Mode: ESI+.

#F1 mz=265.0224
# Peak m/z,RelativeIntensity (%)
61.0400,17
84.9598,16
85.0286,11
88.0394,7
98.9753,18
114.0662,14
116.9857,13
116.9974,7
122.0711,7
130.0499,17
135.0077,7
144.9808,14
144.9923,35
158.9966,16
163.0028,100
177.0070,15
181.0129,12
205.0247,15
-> Mass differences fit C6H12O6 to 84.9598. Fragments with one fitting formula: 130.0499 C5H8NO3+, 114.0662 C4H8N3O+, 88.0394 C3H6NO2+, 85.0286 C4H5O2+. Retention 39 s.

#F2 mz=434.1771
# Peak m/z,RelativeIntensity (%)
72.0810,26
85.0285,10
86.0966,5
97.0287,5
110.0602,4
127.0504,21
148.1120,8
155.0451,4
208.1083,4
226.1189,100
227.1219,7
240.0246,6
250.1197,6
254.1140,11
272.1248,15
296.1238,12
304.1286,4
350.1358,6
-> Ranked ion formulas (unconfirmed): C17H28N3O10+ (score 0.49, explains 92%); C18H32N3O5S2+ (score 0.16, explains 96%). Mass differences fit C6H10O5 to 272.1248, C6H12O6 to 254.1140. Fragments with one fitting formula: 148.1120 C10H14N+, 127.0504 C5H7N2O2+, 97.0287 C5H5O2+, 85.0285 C4H5O2+, 72.0810 C4H10N+. Retention 39 s.

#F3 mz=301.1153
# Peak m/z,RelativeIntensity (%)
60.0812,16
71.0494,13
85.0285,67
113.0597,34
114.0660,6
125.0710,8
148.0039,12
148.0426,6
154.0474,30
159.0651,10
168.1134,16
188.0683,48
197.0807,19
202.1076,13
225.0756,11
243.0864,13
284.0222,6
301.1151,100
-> [M+Na]+ of C14H18N2O4; a weak lead is NC(Cc1ccccc1)C(=O)N1CC(O)CC1C(=O)O or something close to it. Likely class: Carboxylic acids and derivatives. Another ion of the same compound would help confirm this. Retention 32 s.

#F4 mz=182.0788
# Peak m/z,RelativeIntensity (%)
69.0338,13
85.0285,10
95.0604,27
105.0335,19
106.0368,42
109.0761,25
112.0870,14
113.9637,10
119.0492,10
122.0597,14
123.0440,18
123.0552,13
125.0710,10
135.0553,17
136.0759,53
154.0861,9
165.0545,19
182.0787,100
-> Ion formula probably C7H13NNaO3+. Another ion of the same compound would help confirm this. Retention 32 s.

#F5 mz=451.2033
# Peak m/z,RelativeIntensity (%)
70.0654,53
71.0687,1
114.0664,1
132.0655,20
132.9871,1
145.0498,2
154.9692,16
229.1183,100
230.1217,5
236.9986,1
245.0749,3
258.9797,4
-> Ranked ion formulas (unconfirmed): C17H31N4O10+ (score 0.27, explains 83%). Fragments with one fitting formula: 132.0655 C5H10NO3+, 70.0654 C4H8N+. Retention 21 s.

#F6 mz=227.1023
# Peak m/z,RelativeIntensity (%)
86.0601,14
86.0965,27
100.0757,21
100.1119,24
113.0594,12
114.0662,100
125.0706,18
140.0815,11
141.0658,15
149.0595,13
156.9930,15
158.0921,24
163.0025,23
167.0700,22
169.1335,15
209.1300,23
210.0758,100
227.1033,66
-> Peaks explained: 210.0758 C10H12NO4+, 167.0700 C9H11O3+, 141.0658 C6H9N2O2+, 125.0706 C6H9N2O+, 100.0757 C5H10NO+, 86.0965 C5H12N+. Ion formula probably C10H15N2O4+. Retention 77 s.
Ranked candidates for C10H14N2O4 [M+H]+: Porphobilinogen, NCc1[nH]cc(CCC(=O)O)c1CC(=O)O (0.26); something else (0.74)

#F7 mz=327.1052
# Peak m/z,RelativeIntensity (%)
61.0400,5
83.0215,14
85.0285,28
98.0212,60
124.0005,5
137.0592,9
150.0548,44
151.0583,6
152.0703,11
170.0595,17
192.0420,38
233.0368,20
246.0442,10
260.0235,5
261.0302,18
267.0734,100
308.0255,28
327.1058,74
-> Probably not a sample metabolite as such: calcium adduct ion, CaC13H23N2O3S+. Retention 84 s.

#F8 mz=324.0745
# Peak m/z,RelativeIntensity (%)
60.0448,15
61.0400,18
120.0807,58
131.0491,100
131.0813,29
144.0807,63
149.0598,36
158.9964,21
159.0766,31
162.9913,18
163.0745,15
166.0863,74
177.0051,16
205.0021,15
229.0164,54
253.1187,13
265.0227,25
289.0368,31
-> Ion formula probably C11H18NO8S+. A better scan would help confirm this. Retention 67 s.

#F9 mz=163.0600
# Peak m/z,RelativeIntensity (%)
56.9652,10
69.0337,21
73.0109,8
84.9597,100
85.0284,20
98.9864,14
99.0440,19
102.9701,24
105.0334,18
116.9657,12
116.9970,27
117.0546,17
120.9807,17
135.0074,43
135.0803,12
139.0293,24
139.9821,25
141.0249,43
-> Fragments: 85.0284 C4H5O2+, 69.0337 C4H5O+. Composition C6H11O5+; not identified further. Some main peaks are unassigned, so the spectrum may be mixed. Retention 116 s.

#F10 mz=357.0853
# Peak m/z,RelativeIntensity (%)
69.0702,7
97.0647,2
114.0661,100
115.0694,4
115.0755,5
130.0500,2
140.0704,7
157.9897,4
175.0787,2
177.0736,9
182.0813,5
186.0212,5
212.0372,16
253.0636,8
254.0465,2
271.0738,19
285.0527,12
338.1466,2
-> Ranked ion formulas (unconfirmed): C13H17N4O6S+ (score 0.12, explains 93%). Fragments with one fitting formula: 140.0704 C7H10NO2+, 114.0661 C4H8N3O+, 69.0702 C5H9+. Retention 109 s.

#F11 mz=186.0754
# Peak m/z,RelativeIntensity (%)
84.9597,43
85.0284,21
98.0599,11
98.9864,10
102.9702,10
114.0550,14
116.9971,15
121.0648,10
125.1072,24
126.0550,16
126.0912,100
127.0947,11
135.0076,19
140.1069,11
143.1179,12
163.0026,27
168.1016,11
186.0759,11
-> Ion formula probably C8H12NO4+. Another ion of the same compound would help confirm this. Retention 102 s.

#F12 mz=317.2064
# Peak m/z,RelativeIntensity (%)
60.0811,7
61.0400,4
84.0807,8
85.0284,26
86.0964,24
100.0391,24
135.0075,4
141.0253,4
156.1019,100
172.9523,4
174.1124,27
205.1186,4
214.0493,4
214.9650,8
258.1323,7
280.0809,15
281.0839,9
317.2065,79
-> Likely formula C15H28N2O5 ([M+H]+, ion C15H29N2O5+). Retention 65 s.

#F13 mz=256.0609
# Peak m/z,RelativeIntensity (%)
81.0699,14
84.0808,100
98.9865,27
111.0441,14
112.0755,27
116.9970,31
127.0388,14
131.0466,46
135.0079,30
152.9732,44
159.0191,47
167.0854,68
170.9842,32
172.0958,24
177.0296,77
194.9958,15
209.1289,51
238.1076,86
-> Unknown. Retention 119 s.

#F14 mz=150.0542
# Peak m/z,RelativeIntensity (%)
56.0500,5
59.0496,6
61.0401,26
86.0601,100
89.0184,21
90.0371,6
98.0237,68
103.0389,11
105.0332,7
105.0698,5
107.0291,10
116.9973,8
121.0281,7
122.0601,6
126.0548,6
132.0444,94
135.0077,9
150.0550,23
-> Assigned ions: 132.0444 C8H6NO+, 121.0281 C7H5O2+, 98.0237 C4H4NO2+. Likely formula C8H7NO2 ([M+H]+, ion C8H8NO2+). Retention 49 s.

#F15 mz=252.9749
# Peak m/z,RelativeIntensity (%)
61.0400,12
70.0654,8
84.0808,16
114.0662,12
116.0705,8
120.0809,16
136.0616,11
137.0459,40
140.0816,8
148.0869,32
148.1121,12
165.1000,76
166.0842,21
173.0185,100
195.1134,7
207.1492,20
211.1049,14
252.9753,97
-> Mass differences fit SO3 to 173.0185. Retention 29 s.

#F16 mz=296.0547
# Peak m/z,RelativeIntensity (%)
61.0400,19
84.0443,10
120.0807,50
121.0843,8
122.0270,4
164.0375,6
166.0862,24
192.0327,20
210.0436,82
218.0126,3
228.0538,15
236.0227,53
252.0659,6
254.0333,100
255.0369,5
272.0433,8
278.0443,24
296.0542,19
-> Reads as metal adduct ion. Retention 88 s.

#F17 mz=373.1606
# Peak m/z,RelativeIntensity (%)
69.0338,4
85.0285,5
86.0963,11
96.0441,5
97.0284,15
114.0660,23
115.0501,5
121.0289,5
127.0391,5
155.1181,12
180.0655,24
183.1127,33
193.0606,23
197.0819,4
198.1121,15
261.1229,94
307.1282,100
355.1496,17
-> Ranked ion formulas (unconfirmed): C16H25N2O8+ (score 0.70, explains 91%); C17H21N6O4+ (score 0.11, explains 100%). Top candidate: [M+H]+ of C16H24N2O8. Under C16H25N2O8+: main product ions: 355.1496 C16H23N2O7+, 307.1282 C15H19N2O5+, 261.1229 C14H17N2O3+, 193.0606 C9H9N2O3+, 183.1127 C9H15N2O2+, 180.0655 C9H10NO3+. Mass differences fit H2O to 355.1496. Retention 61 s.

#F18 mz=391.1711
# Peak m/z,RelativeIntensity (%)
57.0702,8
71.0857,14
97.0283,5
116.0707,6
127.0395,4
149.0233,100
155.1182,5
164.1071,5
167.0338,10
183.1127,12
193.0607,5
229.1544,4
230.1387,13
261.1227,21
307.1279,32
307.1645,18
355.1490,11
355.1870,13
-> Ranked ion formulas (unconfirmed): C16H27N2O9+ (score 0.65, explains 92%). Under C16H27N2O9+: assigned ions: 307.1279 C15H19N2O5+, 261.1227 C14H17N2O3+, 230.1387 C11H20NO4+, 183.1127 C9H15N2O2+, 149.0233 C8H5O3+, 71.0857 C5H11+. Mass differences fit 2 H2O to 355.1490. Retention 61 s.

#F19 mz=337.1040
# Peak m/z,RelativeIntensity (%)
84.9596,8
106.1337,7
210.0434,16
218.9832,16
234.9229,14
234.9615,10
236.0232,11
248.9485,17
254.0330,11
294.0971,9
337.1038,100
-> Composition C18H18NaO5+; not identified further. Another ion of the same compound would help confirm this. Retention 13 s.

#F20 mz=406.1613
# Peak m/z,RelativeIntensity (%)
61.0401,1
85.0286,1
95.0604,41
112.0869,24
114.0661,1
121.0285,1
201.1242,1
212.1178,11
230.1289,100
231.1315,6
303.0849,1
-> Ranked ion formulas (unconfirmed): C19H24N3O7+ (score 0.23, explains 93%). Mass differences fit C6H8O6 to 230.1289. Fragments with one fitting formula: 112.0869 C5H10N3+, 95.0604 C5H7N2+. Retention 42 s.

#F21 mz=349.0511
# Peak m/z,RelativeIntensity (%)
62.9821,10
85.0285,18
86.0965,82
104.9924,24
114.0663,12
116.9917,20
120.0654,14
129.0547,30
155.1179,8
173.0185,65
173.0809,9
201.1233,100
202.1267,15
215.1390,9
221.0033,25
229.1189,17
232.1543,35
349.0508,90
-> Mass differences fit C6H8O6 to 173.0185. Fragments with one fitting formula: 129.0547 C6H9O3+, 120.0654 C4H10NO3+, 114.0663 C4H8N3O+, 86.0965 C5H12N+, 85.0285 C4H5O2+. Retention 36 s.

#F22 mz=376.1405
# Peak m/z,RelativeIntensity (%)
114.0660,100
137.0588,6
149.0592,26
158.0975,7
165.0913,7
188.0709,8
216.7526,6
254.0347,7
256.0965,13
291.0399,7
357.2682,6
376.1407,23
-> Ion formula probably C14H27NNaO7S+. Another ion of the same compound would help confirm this. Retention 113 s.

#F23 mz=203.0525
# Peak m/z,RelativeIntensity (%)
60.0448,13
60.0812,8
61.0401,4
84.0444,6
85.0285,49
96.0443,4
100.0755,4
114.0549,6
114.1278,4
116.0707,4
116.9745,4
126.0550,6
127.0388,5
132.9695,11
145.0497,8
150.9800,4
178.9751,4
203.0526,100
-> Ion formula probably C6H12NaO6+. Another ion of the same compound would help confirm this. Retention 45 s.

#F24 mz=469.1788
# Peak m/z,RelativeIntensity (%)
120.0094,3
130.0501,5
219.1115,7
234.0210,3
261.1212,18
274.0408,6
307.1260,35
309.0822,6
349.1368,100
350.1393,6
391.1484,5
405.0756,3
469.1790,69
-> Fragment formulas: 349.1368 C15H22N2NaO6+, 307.1260 C13H20N2NaO5+, 261.1212 C12H18N2NaO3+. Ion formula probably C19H30N2NaO10+. Retention 103 s.
Ranked candidates for C19H30N2O10 [M+Na]+: Cc1ccc(NC2OC(CO)C(O)C(O)C2O)cc1NC1OC(CO)C(O)C(O)C1O (0.12); something else (0.88)

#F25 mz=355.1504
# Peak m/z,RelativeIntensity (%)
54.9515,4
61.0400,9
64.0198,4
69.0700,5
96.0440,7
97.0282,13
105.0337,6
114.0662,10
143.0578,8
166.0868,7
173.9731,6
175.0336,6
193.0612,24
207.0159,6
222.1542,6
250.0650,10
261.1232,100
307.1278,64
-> Ranked ion formulas (unconfirmed): C16H23N2O7+ (score 0.21, explains 72%). Fragments with one fitting formula: 166.0868 C9H12NO2+, 114.0662 C4H8N3O+, 97.0282 C5H5O2+. Retention 67 s.

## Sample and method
Species: Homo sapiens
MS platform: Q Exactive
This injection: material: urine; method: C18 RP-UHPLC, positive mode, Q Exactive
Study: IIN - Seed Urine Data
Repository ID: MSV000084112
